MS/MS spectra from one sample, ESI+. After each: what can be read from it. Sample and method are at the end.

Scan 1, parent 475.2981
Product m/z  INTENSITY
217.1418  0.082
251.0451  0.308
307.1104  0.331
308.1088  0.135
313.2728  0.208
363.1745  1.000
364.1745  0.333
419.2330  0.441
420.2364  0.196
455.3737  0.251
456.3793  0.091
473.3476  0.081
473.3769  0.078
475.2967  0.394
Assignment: Ion formula C28H44O4P+; adduct and structure open. This scan alone may not settle the call. Estimated probability 0.93. Elutes at 334 s.
Peak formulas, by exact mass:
475.2967 precursor
419.2330 C24H36O4P+ (loss of C4H8)
307.1104 C16H20O4P+
251.0451 C12H12O4P+

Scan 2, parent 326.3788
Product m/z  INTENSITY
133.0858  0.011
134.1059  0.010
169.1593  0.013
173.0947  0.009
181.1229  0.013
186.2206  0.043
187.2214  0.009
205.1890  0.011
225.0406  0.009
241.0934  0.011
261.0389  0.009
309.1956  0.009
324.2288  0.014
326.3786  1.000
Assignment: Tentatively Didecyl-dimethylammonium, CCCCCCCCCC[N+](C)(C)CCCCCCCCCC or a related isomer (C22H48N, [M]+). Elutes at 334 s.

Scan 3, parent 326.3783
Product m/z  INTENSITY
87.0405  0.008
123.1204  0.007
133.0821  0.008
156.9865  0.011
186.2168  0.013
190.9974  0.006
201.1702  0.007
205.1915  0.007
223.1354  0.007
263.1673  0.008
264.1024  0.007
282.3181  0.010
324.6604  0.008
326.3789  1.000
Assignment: Ion formula C22H48N+; adduct and structure open. This scan alone may not settle the call. Elutes at 335 s.

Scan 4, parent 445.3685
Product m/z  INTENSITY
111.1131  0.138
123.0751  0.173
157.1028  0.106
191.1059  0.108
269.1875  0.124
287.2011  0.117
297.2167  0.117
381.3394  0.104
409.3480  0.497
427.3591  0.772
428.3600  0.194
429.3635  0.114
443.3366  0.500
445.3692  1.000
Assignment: Ion formula probably C29H49O3+. Elutes at 336 s.

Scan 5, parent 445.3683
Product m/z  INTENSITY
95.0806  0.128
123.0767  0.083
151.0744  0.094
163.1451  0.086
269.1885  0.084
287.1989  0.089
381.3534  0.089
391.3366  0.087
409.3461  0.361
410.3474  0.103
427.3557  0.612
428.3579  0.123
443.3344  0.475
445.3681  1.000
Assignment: Ion formula probably C29H49O3+. Estimated probability 0.88. Elutes at 337 s.
Possible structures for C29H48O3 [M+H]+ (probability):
24-ethylcholesta-7,22E-diene-3beta,5alpha,6beta-triol, CCC(C=CC(C)C1CCC2C3=CC(O)C4(O)CC(O)CCC4(C)C3CCC21C)C(C)C, p=0.14
3b,5-dihydroxy-5a-stigmast-7-en-6-one, CCC(CCC(C)C1CCC2C3=CC(=O)C4(O)CC(O)CCC4(C)C3CCC21C)C(C)C, p=0.04
CCC(CCC(C)C1CCC23OC24CC2OC25CC(O)CCC5(C)C4CCC13C)C(C)C (in silico), p=0.03
none of these, p=0.79
Peak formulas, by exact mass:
445.3681 precursor
427.3557 C29H47O2+ (loss of H2O)
409.3461 C29H45O+ (loss of 2 H2O)
391.3366 C29H43+ (loss of 3 H2O)
381.3534 C28H45+ (loss of CH2O2 + H2O)
287.1989 C19H27O2+
151.0744 C9H11O2+

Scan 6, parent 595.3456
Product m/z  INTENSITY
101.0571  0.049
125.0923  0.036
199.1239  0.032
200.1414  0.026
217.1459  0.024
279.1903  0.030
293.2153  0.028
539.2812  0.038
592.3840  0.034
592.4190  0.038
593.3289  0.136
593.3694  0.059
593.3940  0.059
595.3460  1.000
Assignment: Ion formula probably C30H52NaO10+. Another ion of the same compound would help confirm this. Elutes at 337 s.

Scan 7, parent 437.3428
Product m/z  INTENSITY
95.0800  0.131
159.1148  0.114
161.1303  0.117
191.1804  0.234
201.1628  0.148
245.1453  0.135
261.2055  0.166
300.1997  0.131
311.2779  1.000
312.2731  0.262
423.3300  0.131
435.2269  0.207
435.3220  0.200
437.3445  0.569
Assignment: Ion formula probably C30H45O2+. This scan alone may not settle the call. Much of the strong signal is not assigned to this ion. Elutes at 337 s.

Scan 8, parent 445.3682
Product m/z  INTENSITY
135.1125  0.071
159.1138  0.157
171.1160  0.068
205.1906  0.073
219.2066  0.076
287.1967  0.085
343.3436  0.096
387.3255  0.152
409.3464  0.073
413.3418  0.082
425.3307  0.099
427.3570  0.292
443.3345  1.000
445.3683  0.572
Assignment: Ion formula probably C29H49O3+. Elutes at 338 s.

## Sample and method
Sample origin: Homo sapiens
MS platform: maXis
This injection: material: skin; clinical group: healthy
Study: DrugMetabolism
